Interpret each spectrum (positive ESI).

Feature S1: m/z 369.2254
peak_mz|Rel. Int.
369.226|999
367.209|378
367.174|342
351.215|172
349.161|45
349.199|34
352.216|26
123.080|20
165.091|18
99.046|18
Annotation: Ion C18H34NaO6+, likely [M+Na]+ of C18H34O6; structure open. tR 3.8 min.

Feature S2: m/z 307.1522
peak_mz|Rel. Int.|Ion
307.152|999|C15H24NaO5+ precursor
289.140|156|C15H22NaO4+
305.138|115|
167.069|99|C7H12NaO3+
291.156|49|
135.081|48|C9H11O+
145.101|41|
133.102|39|C10H13+
290.151|35|
123.082|32|C8H11O+
Annotation: Ion formula probably C15H24NaO5+. A better scan would help confirm this. tR 3.8 min.

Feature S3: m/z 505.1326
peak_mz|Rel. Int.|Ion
505.133|999|C22H26NaO12+ precursor
181.050|119|C9H9O4+
162.029|66|
365.086|63|
265.141|44|
267.157|37|
220.037|29|
249.112|21|
307.151|15|
221.042|14|
Annotation: [M+Na]+ of C22H26O12; a weak lead is 4-Hydroxy-2-methoxyphenol 1-O-(6-O-syringoyl)glucoside, COc1cc(O)ccc1OC1OC(COC(=O)c2cc(OC)c(O)c(OC)c2)C(O)C(O)C1O or something close to it. Class: Tannins. tR 3.9 min.
Structure candidates for C22H26O12 [M+Na]+, most likely first: COc1cc(OC2OC(COC(=O)c3cc(OC)c(O)c(OC)c3)C(O)C(O)C2O)ccc1O: 0.24; 4-Hydroxy-2-methoxyphenol 1-O-(6-O-syringoyl)glucoside, COc1cc(O)ccc1OC1OC(COC(=O)c2cc(OC)c(O)c(OC)c2)C(O)C(O)C1O: 0.22; not listed: 0.54

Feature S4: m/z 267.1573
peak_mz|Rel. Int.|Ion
267.157|999|C13H24NaO4+ precursor
249.147|167|C13H22NaO3+
265.141|46|
250.151|17|
159.080|9|
131.086|8|
141.069|6|
170.073|6|
187.074|6|
129.070|5|
Annotation: [M+Na]+ of C13H24O4; a weak lead is Brassylic acid, O=C(O)CCCCCCCCCCCC(=O)O or something close to it. tR 3.9 min.
Structure candidates for C13H24O4 [M+Na]+, most likely first: Brassylic acid, O=C(O)CCCCCCCCCCCC(=O)O: 0.40; 7-Megastigmene-3,5,6,9-tetraol, CC(O)C=CC1(O)C(C)(C)CC(O)CC1(C)O: 0.03; not listed: 0.57

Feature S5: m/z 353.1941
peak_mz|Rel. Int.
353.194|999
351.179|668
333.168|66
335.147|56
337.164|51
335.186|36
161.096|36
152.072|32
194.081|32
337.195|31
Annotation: Ion formula probably C17H30NaO6+. The call may need more than this one scan. tR 3.9 min.

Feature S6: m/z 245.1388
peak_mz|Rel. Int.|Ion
97.102|999|C7H13+
125.096|895|C8H13O+
107.086|540|C8H11+
83.086|479|C6H11+
79.054|370|C6H7+
91.054|294|C7H7+
149.096|258|C10H13O+
171.102|249|C9H15O3+
83.050|235|C5H7O+
93.068|199|C7H9+
Annotation: Ion C12H21O5+, likely [M+H]+ of C12H20O5; structure open. tR 4.0 min.

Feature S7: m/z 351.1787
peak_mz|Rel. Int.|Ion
351.179|999|C17H28NaO6+ precursor
349.161|138|
167.070|83|
123.044|64|C7H7O2+
333.167|40|C17H26NaO5+
121.065|39|C8H9O+
149.059|34|
275.059|33|
181.049|31|
293.072|31|
Annotation: Ion C17H28NaO6+, likely [M+Na]+ of C17H28O6; structure open. A better scan would help confirm this. tR 4.1 min.

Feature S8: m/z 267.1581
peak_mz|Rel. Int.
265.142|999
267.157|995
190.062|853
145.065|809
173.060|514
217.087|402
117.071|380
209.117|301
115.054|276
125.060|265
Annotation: Ion formula probably C13H24NaO4+. A better scan would help confirm this. tR 4.1 min.

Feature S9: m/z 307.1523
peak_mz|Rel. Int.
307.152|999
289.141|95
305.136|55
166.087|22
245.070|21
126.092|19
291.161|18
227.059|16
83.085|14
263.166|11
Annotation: Ion C15H24NaO5+, likely [M+Na]+ of C15H24O5; structure open. tR 4.1 min.

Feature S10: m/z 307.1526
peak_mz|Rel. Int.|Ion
307.152|999|C15H24NaO5+ precursor
289.143|71|C15H22NaO4+
305.136|35|
291.156|22|
83.086|19|C6H11+
166.086|16|
149.096|14|
126.093|13|
107.049|13|C7H7O+
107.085|12|
Annotation: Ion C15H24NaO5+, likely [M+Na]+ of C15H24O5; structure open. A better scan would help confirm this. tR 4.2 min.

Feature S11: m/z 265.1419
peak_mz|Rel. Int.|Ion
265.142|999|C13H22NaO4+ precursor
149.096|485|C10H13O+
209.117|439|
191.107|357|C12H15O2+
107.050|329|C7H7O+
125.060|322|C7H9O2+
161.060|303|
249.146|286|
163.112|278|C11H15O+
97.066|231|C6H9O+
Annotation: Ion C13H22NaO4+, likely [M+Na]+ of C13H22O4; structure open. A better scan would help confirm this. tR 4.2 min.

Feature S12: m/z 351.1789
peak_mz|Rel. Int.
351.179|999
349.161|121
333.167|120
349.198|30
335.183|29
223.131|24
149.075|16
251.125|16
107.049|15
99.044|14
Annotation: Ion formula probably C17H28NaO6+. tR 4.2 min.

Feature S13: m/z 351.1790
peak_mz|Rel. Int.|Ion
351.179|999|C17H28NaO6+ precursor
349.161|111|
333.168|109|C17H26NaO5+
349.200|86|
164.071|54|
223.130|36|C11H20NaO3+
142.087|33|
335.220|30|
149.075|26|
334.174|24|
Annotation: Ion C17H28NaO6+, likely [M+Na]+ of C17H28O6; structure open. A better scan would help confirm this. tR 4.3 min.

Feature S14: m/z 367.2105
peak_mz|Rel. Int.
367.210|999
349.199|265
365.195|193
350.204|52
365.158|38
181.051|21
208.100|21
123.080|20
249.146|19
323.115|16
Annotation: Ion C18H32NaO6+, likely [M+Na]+ of C18H32O6; structure open. tR 4.3 min.

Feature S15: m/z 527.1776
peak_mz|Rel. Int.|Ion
181.050|999|C9H9O4+
185.081|198|C9H13O4+
182.053|103|
153.055|96|C8H9O3+
325.093|60|C15H17O8+
199.061|43|C9H11O5+
155.070|40|C8H11O3+
140.047|30|
154.062|30|
186.085|21|
Annotation: [M+H]+ of C24H30O13; a weak lead is COc1cc(C(=O)OCC2OC(Oc3cc(OC)c(OC)c(OC)c3)C(O)C(O)C2O)cc(OC)c1O or something close to it. Class: Tannins. tR 4.3 min.
Structure candidates for C24H30O13 [M+H]+, most likely first: COc1cc(C(=O)OCC2OC(Oc3cc(OC)c(OC)c(OC)c3)C(O)C(O)C2O)cc(OC)c1O: 0.12; COc1cc(OC)c(OC2OC(COC(=O)c3cc(OC)c(O)c(OC)c3)C(O)C(O)C2O)c(OC)c1 (in silico): 0.04; not listed: 0.84

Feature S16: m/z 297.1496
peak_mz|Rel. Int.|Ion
237.092|999|C16H13O2+
211.076|986|C14H11O2+
199.075|788|C13H11O2+
223.076|629|C15H11O2+
133.064|566|C9H9O+
279.139|377|C19H19O2+
219.081|377|C16H11O+
132.057|356|
107.049|302|C7H7O+
131.050|279|C9H7O+
Annotation: Ion C19H21O3+, likely [M+H]+ of C19H20O3; structure open. tR 4.3 min.

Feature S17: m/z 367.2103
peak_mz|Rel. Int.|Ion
367.210|999|C18H32NaO6+ precursor
349.200|249|C18H30NaO5+
365.195|225|
350.202|36|
251.126|35|C12H20NaO4+
331.192|17|
309.169|15|
291.159|15|
249.147|14|
347.181|12|
Annotation: Ion formula probably C18H32NaO6+. tR 4.3 min.
Structure candidates for C18H32O6 [M+Na]+, most likely first: delta14-9-PhytoF, CCC(O)C=CC(O)C1CC(O)C(CCCCCCCC(=O)O)O1: 0.06; delta10-13-PhytoF, CCC1OC(C(O)C=CC(O)CCCCCCCC(=O)O)CC1O: 0.04; not listed: 0.90

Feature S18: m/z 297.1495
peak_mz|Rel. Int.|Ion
211.076|999|C14H11O2+
237.092|766|C16H13O2+
199.076|740|C13H11O2+
133.065|733|C9H9O+
223.076|532|C15H11O2+
132.057|525|
107.049|491|C7H7O+
131.049|486|C9H7O+
279.139|360|C19H19O2+
219.081|347|C16H11O+
Annotation: Ion C19H21O3+, likely [M+H]+ of C19H20O3; structure open. tR 4.4 min.

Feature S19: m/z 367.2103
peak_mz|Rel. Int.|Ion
367.210|999|C18H32NaO6+ precursor
349.200|256|C18H30NaO5+
365.194|231|
251.125|89|C12H20NaO4+
350.202|44|
249.146|18|C13H22NaO3+
331.189|14|
309.168|14|
151.040|14|C8H7O3+
293.138|11|C14H22NaO5+
Annotation: Ion formula probably C18H32NaO6+. tR 4.4 min.
Structure candidates for C18H32O6 [M+Na]+, most likely first: delta14-9-PhytoF, CCC(O)C=CC(O)C1CC(O)C(CCCCCCCC(=O)O)O1: 0.06; delta10-13-PhytoF, CCC1OC(C(O)C=CC(O)CCCCCCCC(=O)O)CC1O: 0.04; not listed: 0.90

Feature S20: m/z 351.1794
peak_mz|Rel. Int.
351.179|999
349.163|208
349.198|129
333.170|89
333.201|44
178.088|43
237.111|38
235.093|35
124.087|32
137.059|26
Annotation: Ion formula probably C17H28NaO6+. A better scan would help confirm this. tR 4.4 min.

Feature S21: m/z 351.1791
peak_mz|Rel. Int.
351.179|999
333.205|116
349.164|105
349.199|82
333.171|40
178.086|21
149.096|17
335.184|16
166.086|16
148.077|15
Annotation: Composition C17H28NaO6+; not identified further. A better scan would help confirm this. tR 4.4 min.

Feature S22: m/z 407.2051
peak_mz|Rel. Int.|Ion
407.205|999|C22H31O7+ precursor
405.190|192|
389.194|159|C22H29O6+
251.126|102|C14H19O4+
391.208|39|
167.071|38|C9H11O3+
165.091|33|C10H13O2+
93.070|28|C7H9+
149.060|28|C9H9O2+
390.201|27|
Annotation: Ion formula probably C22H31O7+. tR 4.4 min.

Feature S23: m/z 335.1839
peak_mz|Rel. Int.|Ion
335.184|999|C17H28NaO5+ precursor
221.078|155|C10H14NaO4+
251.125|112|C12H20NaO4+
257.129|98|
333.164|71|
317.175|52|C17H26NaO4+
241.097|36|
258.130|31|
235.093|31|C11H16NaO4+
263.090|29|C12H16NaO5+
Annotation: Ion formula probably C17H28NaO5+. A better scan would help confirm this. tR 4.4 min.
Structure candidates for C17H28O5 [M+Na]+, most likely first: Arteether, CCOC1OC2OC3(C)CCC4C(C)CCC(C1C)C24OO3: 0.24; not listed: 0.76

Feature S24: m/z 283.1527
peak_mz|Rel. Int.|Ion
281.173|999|
283.152|317|C15H23O5+ precursor
163.112|208|C11H15O+
265.142|197|C15H21O4+
205.124|173|C13H17O2+
107.086|171|C8H11+
131.085|169|C10H11+
149.094|162|
121.100|144|C9H13+
121.066|141|C8H9O+
Annotation: Ion formula probably C15H23O5+. tR 4.4 min.
Structure candidates for C15H22O5 [M+H]+, most likely first: artemisinin, CC1CCC2C(C)C(=O)OC3OC4(C)CCC1C32OO4: 0.26; not listed: 0.74

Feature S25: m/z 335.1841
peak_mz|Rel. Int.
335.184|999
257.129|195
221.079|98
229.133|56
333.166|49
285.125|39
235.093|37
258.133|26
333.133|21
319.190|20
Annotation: Ion formula probably C17H28NaO5+. A better scan would help confirm this. tR 4.4 min.

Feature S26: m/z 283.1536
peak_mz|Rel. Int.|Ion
281.173|999|
205.122|351|C13H17O2+
265.142|242|C15H21O4+
163.113|197|C11H15O+
123.081|184|C8H11O+
145.103|183|C11H13+
211.074|163|
99.044|154|C5H7O2+
121.063|149|C8H9O+
197.059|147|
Annotation: Ion formula probably C15H23O5+. A better scan would help confirm this. tR 4.5 min.
Structure candidates for C15H22O5 [M+H]+, most likely first: artemisinin, CC1CCC2C(C)C(=O)OC3OC4(C)CCC1C32OO4: 0.19; not listed: 0.81

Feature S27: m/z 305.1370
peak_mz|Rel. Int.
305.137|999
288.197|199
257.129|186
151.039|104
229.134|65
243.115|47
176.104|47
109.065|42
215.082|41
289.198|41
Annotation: Ion formula probably C15H22NaO5+. A better scan would help confirm this. tR 4.5 min.

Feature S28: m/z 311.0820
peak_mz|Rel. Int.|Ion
156.077|999|C6H10N3O2+ (*Nc1cc(OC)nc(OC)n1)
108.045|390|C6H6NO+
156.012|368|C6H6NO2S+ (*S(=O)(=O)c1ccc(N)cc1)
92.050|198|C6H6N+ (*c1ccc(N)cc1)
311.081|155|C12H15N4O4S+ precursor
245.104|106|C12H13N4O2+
154.062|95|C6H8N3O2+ (*Nc1cc(OC)nc(OC)n1)
218.023|89|C6H8N3O4S+ (*S(=O)(=O)Nc1cc(OC)nc(OC)n1)
309.168|86|
155.069|83|
Annotation: Likely Sulfadimethoxine, COc1cc(NS(=O)(=O)c2ccc(N)cc2)nc(OC)n1 (C12H14N4O4S, [M+H]+). tR 4.5 min.
Structure candidates for C12H14N4O4S [M+H]+, most likely first: Sulfadimethoxine, COc1cc(NS(=O)(=O)c2ccc(N)cc2)nc(OC)n1: 0.78; sulphamoprine, COc1cc(OC)nc(NS(=O)(=O)c2ccc(N)cc2)n1: 0.09; Sulfadoxine, COc1ncnc(NS(=O)(=O)c2ccc(N)cc2)c1OC: 0.05; not listed: 0.08

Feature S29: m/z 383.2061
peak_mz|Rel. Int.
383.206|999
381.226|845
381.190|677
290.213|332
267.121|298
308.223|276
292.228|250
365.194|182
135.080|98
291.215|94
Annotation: Ion formula probably C18H32NaO7+. tR 4.6 min.

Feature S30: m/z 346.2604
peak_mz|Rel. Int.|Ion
155.108|999|C9H15O2+
196.134|594|
142.122|477|C8H16NO+
109.102|469|C8H13+
160.134|404|C8H18NO2+
173.116|293|C9H17O3+
107.085|242|C8H11+
232.154|232|C11H22NO4+
211.133|222|
139.113|220|C9H15O+
Annotation: Ion C18H36NO5+, likely [M+H]+ of C18H35NO5; structure open. tR 4.6 min.

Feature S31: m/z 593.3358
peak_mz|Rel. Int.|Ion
344.175|999|
343.167|638|
345.179|304|
593.336|277|C33H45N4O6+ precursor
470.266|225|
468.252|199|
469.258|162|C28H37O6+
471.270|51|
591.320|44|
346.183|42|
Annotation: Ion C33H45N4O6+, likely [M+H]+ of C33H44N4O6; structure open. A better scan would help confirm this. tR 4.7 min.
Structure candidates for C33H44N4O6 [M+H]+, most likely first: CCC1=C(C)C(=O)NC1CC1=NC(=Cc2[nH]c(CC3NC(=O)C(CC)C3C)c(C)c2CCC(=O)O)C(CCC(=O)O)=C1C (in silico): 0.10; CCC=C(C)C(Cc1[nH]c(C=C2N=C(CC3NC(=O)C(C)=C3CC)C(C)=C2CCC(=O)O)c(CCC(=O)O)c1C)NC=O: 0.03; not listed: 0.87

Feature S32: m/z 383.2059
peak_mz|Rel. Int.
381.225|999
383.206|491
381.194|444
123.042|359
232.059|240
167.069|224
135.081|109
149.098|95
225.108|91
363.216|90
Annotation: Ion formula probably C18H32NaO7+. A better scan would help confirm this. tR 4.7 min.

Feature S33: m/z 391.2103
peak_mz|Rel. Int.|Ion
391.211|999|C22H31O6+ precursor
373.200|167|C22H29O5+
213.114|101|C11H17O4+
389.197|99|
251.128|58|C14H19O4+
125.061|49|C7H9O2+
111.081|41|C7H11O+
157.087|37|C8H13O3+
123.081|35|C8H11O+
231.127|35|
Annotation: Ion formula probably C22H31O6+. tR 4.7 min.
Structure candidates for C22H30O6 [M+H]+, most likely first: Cc1c(C)c2c(c3c1OC(C)(CCC(=O)O)CC3)CCC(C)(CCC(=O)O)O2: 0.11; CC1(C)CC(=O)C(=C(O)CCCCC(O)=C2C(=O)CC(C)(C)CC2=O)C(=O)C1: 0.06; not listed: 0.83

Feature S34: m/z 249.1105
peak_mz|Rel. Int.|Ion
123.081|999|C8H11O+
151.077|517|C9H11O2+
105.069|334|
95.086|277|C7H11+
249.109|189|C12H18NaO4+ precursor
133.066|170|C9H9O+
124.084|125|
79.056|109|C6H7+
107.048|106|
137.060|94|
Annotation: Ion C12H18NaO4+, likely [M+Na]+ of C12H18O4; structure open. This ion alone may not settle the call. tR 4.7 min.

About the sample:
Sample origin: Homo sapiens
Instrument: maXis
Preparation in this study: C18 reversed-phase UPLC coupled to a Bruker Daltonics maXis Impact QTOF mass spectrometer for untargeted metabolomics.
Study design: Untargeted metabolomics of human fecal and plasma samples, a subset of two larger datasets, matched between the two sample types.
Run details: method: C18 RP-UPLC, Bruker maXis Impact
Project: ONR Fecal match - ONR Plasma match
